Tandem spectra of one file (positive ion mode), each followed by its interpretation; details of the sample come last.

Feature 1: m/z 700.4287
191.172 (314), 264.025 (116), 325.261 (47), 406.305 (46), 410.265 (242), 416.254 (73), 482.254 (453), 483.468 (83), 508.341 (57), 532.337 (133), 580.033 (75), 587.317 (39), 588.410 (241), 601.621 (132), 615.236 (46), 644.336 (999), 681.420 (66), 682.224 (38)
Ion formula probably C42H58N3O6+. This ion alone may not settle the call. Observed at 29.5 min.

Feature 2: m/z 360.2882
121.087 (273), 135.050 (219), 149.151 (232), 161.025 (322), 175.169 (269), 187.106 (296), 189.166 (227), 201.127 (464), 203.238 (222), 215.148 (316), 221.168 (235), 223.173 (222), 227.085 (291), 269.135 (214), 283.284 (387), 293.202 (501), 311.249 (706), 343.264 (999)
Ion formula probably C23H38NO2+. Much of the strong signal is not assigned to this ion. Observed at 30.0 min.

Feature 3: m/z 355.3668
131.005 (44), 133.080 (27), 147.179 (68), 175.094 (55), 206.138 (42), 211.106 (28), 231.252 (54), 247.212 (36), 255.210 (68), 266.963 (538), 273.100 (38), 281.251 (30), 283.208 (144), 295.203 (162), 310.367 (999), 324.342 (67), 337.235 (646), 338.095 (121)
Reads as siloxane background ion. This scan alone may not settle the call. Observed at 29.5 min.

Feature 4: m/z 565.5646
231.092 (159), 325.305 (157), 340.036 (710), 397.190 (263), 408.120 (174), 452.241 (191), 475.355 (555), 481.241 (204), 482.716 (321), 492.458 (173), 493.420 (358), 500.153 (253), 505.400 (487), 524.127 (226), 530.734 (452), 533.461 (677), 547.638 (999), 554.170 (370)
Ion formula C36H73N2O2+; adduct and structure open. This scan alone may not settle the call. Much of the strong signal is not assigned to this ion. Observed at 28.7 min.

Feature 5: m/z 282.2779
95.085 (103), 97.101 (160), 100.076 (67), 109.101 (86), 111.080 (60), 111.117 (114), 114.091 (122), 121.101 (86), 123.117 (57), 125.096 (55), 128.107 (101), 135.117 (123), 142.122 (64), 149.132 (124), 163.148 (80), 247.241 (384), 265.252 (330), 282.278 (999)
Tentatively the lipid FA 18:1 amide (C18H35NO, [M+H]+). Observed at 28.3 min.
Peak assignments: 95.085 C7H11+ (loss of C11H25NO) | 97.101 C7H13+ (loss of C11H23NO) | 100.076 C5H10NO+ (loss of C13H26) | 109.101 C8H13+ (loss of C10H23NO) | 111.080 C7H11O+ (loss of C11H25N) | 111.117 C8H15+ (loss of C10H21NO) | 114.091 C6H12NO+ (loss of C12H24) | 121.101 C9H13+ (loss of C9H23NO) | 123.117 C9H15+ (loss of C9H21NO) | 125.096 C8H13O+ (loss of C10H23N) | 128.107 C7H14NO+ (loss of C11H22) | 135.117 C10H15+ (loss of C8H21NO) | 142.122 C8H16NO+ (loss of C10H20) | 149.132 C11H17+ (loss of C7H19NO) | 247.241 C18H31+ (loss of H2O + NH3) | 265.252 C18H33O+ (loss of NH3) | 282.278 C18H36NO+ precursor

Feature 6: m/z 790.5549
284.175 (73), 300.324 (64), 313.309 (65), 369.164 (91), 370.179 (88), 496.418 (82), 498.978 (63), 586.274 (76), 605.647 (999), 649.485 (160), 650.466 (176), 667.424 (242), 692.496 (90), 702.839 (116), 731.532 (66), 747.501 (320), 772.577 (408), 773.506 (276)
Ion formula probably C42H81NO10P+. This scan alone may not settle the call. Much of the strong signal is not assigned to this ion. Observed at 29.7 min.

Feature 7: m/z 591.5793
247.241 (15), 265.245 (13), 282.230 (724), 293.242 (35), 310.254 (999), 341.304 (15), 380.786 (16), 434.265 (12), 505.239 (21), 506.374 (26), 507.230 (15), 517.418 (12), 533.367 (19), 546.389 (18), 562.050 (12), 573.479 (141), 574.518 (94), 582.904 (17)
Ion formula probably C38H75N2O2+. This scan alone may not settle the call. Observed at 29.9 min.

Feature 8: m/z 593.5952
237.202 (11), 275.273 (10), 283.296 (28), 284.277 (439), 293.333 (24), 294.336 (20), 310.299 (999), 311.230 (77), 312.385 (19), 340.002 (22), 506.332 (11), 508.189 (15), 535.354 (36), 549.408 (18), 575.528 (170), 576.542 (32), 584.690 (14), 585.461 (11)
Ion formula probably C38H77N2O2+. This scan alone may not settle the call. Observed at 29.8 min.

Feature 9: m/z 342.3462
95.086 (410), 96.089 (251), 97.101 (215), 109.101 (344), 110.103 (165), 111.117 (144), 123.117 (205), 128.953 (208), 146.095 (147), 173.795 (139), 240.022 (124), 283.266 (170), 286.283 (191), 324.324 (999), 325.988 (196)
Low-mass fragments fit 123.117 C9H15+, 111.117 C8H15+, 109.101 C8H13+, 97.101 C7H13+, 95.086 C7H11+. Observed at 28.8 min.

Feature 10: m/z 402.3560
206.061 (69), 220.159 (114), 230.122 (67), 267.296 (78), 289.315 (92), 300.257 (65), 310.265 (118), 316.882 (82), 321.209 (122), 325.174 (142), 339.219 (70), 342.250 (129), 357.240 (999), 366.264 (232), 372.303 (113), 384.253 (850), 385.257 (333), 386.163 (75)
Ion formula probably C23H48NO4+. This scan alone may not settle the call. Much of the strong signal is not assigned to this ion. Observed at 29.9 min.

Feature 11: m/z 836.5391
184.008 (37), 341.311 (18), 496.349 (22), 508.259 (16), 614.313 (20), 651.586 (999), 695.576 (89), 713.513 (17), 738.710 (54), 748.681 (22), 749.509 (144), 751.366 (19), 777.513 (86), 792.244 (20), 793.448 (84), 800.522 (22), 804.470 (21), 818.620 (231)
Likely the lipid PS 40:6 (C46H78NO10P, [M+H]+). This scan alone may not settle the call. Observed at 29.3 min.
Peak assignments: 749.509 C43H74O8P+ (loss of C3H5NO2)

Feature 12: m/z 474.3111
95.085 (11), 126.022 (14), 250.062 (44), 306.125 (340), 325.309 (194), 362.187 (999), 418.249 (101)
Ion formula probably C28H45NO3P+. This scan alone may not settle the call. Observed at 29.4 min.
Peak assignments: 250.062 C12H13NO3P+ | 306.125 C16H21NO3P+ (loss of C12H24) | 362.187 C20H29NO3P+ (loss of C8H16) | 418.249 C24H37NO3P+ (loss of C4H8)
Candidates for C28H44NO3P [M+H]+, with the chance of each: CC(C)(C)c1ccc(OP(N)(=O)Oc2ccc(C(C)(C)C)cc2C(C)(C)C)c(C(C)(C)C)c1 (in silico) 11% | other 89%

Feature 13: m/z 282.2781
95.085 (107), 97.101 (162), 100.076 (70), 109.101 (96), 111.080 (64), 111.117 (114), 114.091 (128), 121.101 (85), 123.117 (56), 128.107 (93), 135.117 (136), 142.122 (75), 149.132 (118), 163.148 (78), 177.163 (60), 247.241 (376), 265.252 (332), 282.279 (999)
Tentatively the lipid FA 18:1 amide (C18H35NO, [M+H]+). Observed at 29.4 min.
Peak assignments: 95.085 C7H11+ (loss of C11H25NO) | 97.101 C7H13+ (loss of C11H23NO) | 100.076 C5H10NO+ (loss of C13H26) | 109.101 C8H13+ (loss of C10H23NO) | 111.080 C7H11O+ (loss of C11H25N) | 111.117 C8H15+ (loss of C10H21NO) | 114.091 C6H12NO+ (loss of C12H24) | 121.101 C9H13+ (loss of C9H23NO) | 123.117 C9H15+ (loss of C9H21NO) | 128.107 C7H14NO+ (loss of C11H22) | 135.117 C10H15+ (loss of C8H21NO) | 142.122 C8H16NO+ (loss of C10H20) | 149.132 C11H17+ (loss of C7H19NO) | 247.241 C18H31+ (loss of H2O + NH3) | 265.252 C18H33O+ (loss of NH3) | 282.279 C18H36NO+ precursor

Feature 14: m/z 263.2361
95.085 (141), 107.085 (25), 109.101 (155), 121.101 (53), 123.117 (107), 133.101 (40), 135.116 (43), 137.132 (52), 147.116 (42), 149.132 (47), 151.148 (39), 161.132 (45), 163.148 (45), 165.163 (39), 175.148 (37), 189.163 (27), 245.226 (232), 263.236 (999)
Ion formula C18H31O+; adduct and structure open. Likely class: Fatty Acyls. Observed at 29.5 min.
Peak assignments: 95.085 C7H11+ (loss of C11H20O) | 107.085 C8H11+ (loss of C10H20O) | 109.101 C8H13+ (loss of C10H18O) | 121.101 C9H13+ (loss of C9H18O) | 123.117 C9H15+ (loss of C9H16O) | 133.101 C10H13+ (loss of C8H18O) | 135.116 C10H15+ (loss of C8H16O) | 137.132 C10H17+ (loss of C8H14O) | 147.116 C11H15+ (loss of C7H16O) | 149.132 C11H17+ (loss of C7H14O) | 151.148 C11H19+ (loss of C7H12O) | 161.132 C12H17+ (loss of C6H14O) | 163.148 C12H19+ (loss of C6H12O) | 165.163 C12H21+ (loss of C6H10O) | 175.148 C13H19+ (loss of C5H12O) | 189.163 C14H21+ (loss of C4H10O) | 245.226 C18H29+ (loss of H2O) | 263.236 C18H31O+ precursor

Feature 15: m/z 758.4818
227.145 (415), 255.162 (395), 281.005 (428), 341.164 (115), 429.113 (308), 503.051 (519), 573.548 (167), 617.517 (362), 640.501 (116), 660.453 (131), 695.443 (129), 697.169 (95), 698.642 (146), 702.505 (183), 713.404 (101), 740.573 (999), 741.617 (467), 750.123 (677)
Ion formula probably C44H64N5O6+. This ion alone may not settle the call. Much of the strong signal is not assigned to this ion. Observed at 29.4 min.

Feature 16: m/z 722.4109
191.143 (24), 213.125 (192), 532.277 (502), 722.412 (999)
[M+Na]+ of C42H57N3O6; best candidate, uncertain: Antioxidant TH-1790, Cc1cc(C(C)(C)C)c(O)c(C)c1Cn1c(=O)n(Cc2c(C)cc(C(C)(C)C)c(O)c2C)c(=O)n(Cc2c(C)cc(C(C)(C)C)c(O)c2C)c1=O. Likely class: Benzene and substituted derivatives. Observed at 29.3 min.
Peak assignments: 191.143 C13H19O+ | 213.125 C13H18NaO+ | 722.412 C42H57N3NaO6+ precursor
Candidates for C42H57N3O6 [M+Na]+, with the chance of each: Antioxidant TH-1790, Cc1cc(C(C)(C)C)c(O)c(C)c1Cn1c(=O)n(Cc2c(C)cc(C(C)(C)C)c(O)c2C)c(=O)n(Cc2c(C)cc(C(C)(C)C)c(O)c2C)c1=O 57% | CCc1cc(Cn2c(=O)n(Cc3cc(CC)c(O)c(C(C)(C)C)c3)c(=O)n(Cc3cc(CC)c(O)c(C(C)(C)C)c3)c2=O)cc(C(C)(C)C)c1O 4% | CC(C)c1cc(Cn2c(=O)n(Cc3cc(C(C)C)c(O)c(C(C)C)c3)c(=O)n(Cc3cc(C(C)C)c(O)c(C(C)C)c3)c2=O)cc(C(C)C)c1O 4% | other 35%

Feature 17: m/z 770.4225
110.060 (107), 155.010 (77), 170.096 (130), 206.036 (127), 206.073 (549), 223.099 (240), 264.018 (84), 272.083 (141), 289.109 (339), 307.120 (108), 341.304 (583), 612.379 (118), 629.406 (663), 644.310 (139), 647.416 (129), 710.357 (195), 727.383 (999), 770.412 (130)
Mass differences fit C2H8NO4P to 629.406. Low-mass fragments fit 170.096 C12H12N+, 110.060 C6H8NO+. Observed at 29.8 min.

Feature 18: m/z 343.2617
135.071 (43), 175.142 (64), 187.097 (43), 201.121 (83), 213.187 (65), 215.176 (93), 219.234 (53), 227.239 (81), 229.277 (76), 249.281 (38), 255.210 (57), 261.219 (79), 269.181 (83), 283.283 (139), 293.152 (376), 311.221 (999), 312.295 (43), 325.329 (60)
Ion formula C23H35O2+; adduct and structure open. This scan alone may not settle the call. Much of the strong signal is not assigned to this ion. Observed at 30.0 min.

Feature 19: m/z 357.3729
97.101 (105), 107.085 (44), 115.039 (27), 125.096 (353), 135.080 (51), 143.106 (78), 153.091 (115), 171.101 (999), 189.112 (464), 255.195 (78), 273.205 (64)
Low-mass fragments fit 143.106 C8H15O2+, 135.080 C9H11O+, 125.096 C8H13O+, 97.101 C7H13+. Observed at 29.9 min.

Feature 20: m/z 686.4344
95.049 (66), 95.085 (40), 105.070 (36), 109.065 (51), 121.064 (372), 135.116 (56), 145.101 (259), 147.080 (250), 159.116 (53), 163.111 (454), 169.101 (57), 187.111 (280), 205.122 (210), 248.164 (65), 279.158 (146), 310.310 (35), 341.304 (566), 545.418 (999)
Tentative formulas, best first: C36H65NO9P+, score 0.27. Mass differences fit C2H8NO4P to 545.418. Low-mass fragments fit 169.101 C13H13+, 163.111 C11H15O+, 159.116 C12H15+, 145.101 C11H13+, 135.116 C10H15+, 121.064 C8H9O+, 109.065 C7H9O+, 95.049 C6H7O+. Observed at 29.0 min.

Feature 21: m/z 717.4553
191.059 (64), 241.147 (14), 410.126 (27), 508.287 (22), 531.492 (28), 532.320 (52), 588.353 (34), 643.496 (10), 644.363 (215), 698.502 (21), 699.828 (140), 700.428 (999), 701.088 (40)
[M+NH4]+ of C42H57N3O6, probably Antioxidant TH-1790, Cc1cc(C(C)(C)C)c(O)c(C)c1Cn1c(=O)n(Cc2c(C)cc(C(C)(C)C)c(O)c2C)c(=O)n(Cc2c(C)cc(C(C)(C)C)c(O)c2C)c1=O. This scan alone may not settle the call. Observed at 29.3 min.
Peak assignments: 191.059 C13H7N2+ | 700.428 C42H58N3O6+ (loss of NH3)
Candidates for C42H57N3O6 [M+NH4]+, with the chance of each: Antioxidant TH-1790, Cc1cc(C(C)(C)C)c(O)c(C)c1Cn1c(=O)n(Cc2c(C)cc(C(C)(C)C)c(O)c2C)c(=O)n(Cc2c(C)cc(C(C)(C)C)c(O)c2C)c1=O 76% | other 24%

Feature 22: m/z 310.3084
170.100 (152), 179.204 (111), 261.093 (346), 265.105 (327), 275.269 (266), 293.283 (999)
Ion formula probably C20H40NO+. Observed at 29.1 min.

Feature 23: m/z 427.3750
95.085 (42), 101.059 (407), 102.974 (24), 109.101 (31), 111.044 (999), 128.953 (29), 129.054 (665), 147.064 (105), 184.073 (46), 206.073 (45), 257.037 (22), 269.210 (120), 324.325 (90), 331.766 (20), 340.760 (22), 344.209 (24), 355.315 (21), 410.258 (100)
Likely formula C26H50O4 ([M+H]+, ion C26H51O4+). Likely class: Fatty Acyls. Observed at 29.1 min.
Peak assignments: 95.085 C7H11+ | 101.059 C5H9O2+ | 111.044 C6H7O2+ | 129.054 C6H9O3+ | 147.064 C6H11O4+ | 269.210 C16H29O3+ (loss of C10H22O)
Candidates for C26H50O4 [M+H]+, with the chance of each: bis(8-methylnonyl) hexanedioate, CC(C)CCCCCCCOC(=O)CCCCC(=O)OCCCCCCCC(C)C 21% | didecyl hexanedioate, CCCCCCCCCCOC(=O)CCCCC(=O)OCCCCCCCCCC 8% | bis(5-methyl-2-propan-2-ylhexyl) hexanedioate, CC(C)CCC(COC(=O)CCCCC(=O)OCC(CCC(C)C)C(C)C)C(C)C 3% | other 68%

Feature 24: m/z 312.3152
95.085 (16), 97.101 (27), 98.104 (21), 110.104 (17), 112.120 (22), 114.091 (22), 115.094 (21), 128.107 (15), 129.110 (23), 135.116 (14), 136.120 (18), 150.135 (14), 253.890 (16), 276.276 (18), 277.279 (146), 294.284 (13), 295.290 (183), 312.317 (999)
Mass differences fit NH3 to 295.290, H2O + NH3 to 277.279. Low-mass fragments fit 97.101 C7H13+, 95.085 C7H11+. Observed at 29.6 min.

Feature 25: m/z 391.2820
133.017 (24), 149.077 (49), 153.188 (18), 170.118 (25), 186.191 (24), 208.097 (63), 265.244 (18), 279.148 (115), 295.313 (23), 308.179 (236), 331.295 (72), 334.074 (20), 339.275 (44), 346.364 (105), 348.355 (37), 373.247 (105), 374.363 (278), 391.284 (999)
Ion formula probably C24H39O4+. This scan alone may not settle the call. Observed at 29.2 min.

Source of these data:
Sample origin: Mus musculus
Acquired on: LTQ Orbitrap Velos
Time: 4 days
Material: brain cortex
Treatment: West Nile virus E218A mutant
Extract: MPLEx chloroform/methanol, lipid phase
Strain: C57BL/6J
Method: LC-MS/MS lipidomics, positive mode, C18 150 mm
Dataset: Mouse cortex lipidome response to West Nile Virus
Keywords: omics, lipidomics, WNV
MassIVE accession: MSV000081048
